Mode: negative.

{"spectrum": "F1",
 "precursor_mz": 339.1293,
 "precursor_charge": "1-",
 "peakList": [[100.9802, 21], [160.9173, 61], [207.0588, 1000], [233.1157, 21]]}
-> Composition C13H23O10-; not identified further. A better scan would help confirm this. Much of the strong signal is not assigned to this ion. Observed at 24.8 min. Energy setting: 35.

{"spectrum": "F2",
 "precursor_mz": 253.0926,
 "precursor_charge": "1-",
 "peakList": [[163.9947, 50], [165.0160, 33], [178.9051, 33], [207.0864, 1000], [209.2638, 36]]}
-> Best ion formula, uncertain: C9H17O8-. A better scan would help confirm this. Observed at 24.5 min. Energy setting: 35.

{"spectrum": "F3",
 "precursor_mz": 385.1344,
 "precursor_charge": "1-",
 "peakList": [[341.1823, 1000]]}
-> Composition C14H25O12-; not identified further. Another ion of the same compound would help confirm this. Much of the strong signal is not assigned to this ion. Observed at 24.2 min. Energy setting: 35.

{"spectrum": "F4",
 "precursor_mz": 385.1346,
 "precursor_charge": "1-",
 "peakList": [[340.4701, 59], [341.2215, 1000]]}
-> Best ion formula, uncertain: C14H25O12-. Another ion of the same compound would help confirm this. Much of the strong signal is not assigned to this ion. Observed at 24.3 min. Energy setting: 35.

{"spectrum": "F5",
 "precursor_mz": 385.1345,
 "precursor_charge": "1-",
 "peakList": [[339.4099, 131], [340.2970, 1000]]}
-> Composition C14H25O12-; not identified further. Another ion of the same compound would help confirm this. Much of the strong signal is not assigned to this ion. Observed at 24.9 min. Energy setting: 35.

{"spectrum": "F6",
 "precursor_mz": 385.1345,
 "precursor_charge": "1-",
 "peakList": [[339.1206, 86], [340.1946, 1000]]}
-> Composition C14H25O12-; not identified further. Another ion of the same compound would help confirm this. Much of the strong signal is not assigned to this ion. Observed at 24.9 min. Energy setting: 35.

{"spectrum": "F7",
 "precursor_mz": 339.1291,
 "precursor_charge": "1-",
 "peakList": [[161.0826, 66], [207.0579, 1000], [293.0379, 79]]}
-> Composition C13H23O10-; not identified further. A better scan would help confirm this. Much of the strong signal is not assigned to this ion. Observed at 24.3 min. Energy setting: 35.

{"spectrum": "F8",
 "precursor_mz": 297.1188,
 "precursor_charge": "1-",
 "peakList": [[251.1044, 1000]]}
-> Composition C11H21O9-; not identified further. A better scan would help confirm this. Much of the strong signal is not assigned to this ion. Observed at 24.7 min. Energy setting: 35.

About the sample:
Listed for the study as a whole: Petroselinum crispum, blank sample
Mass spectrometer: LTQ-FT (Thermo Fisher Scientific)
Sample metadata: organism: Petroselinum crispum; tissue: shoot; cultivar: Paramount
Dataset: LC-MS analysis of parsley
Accession: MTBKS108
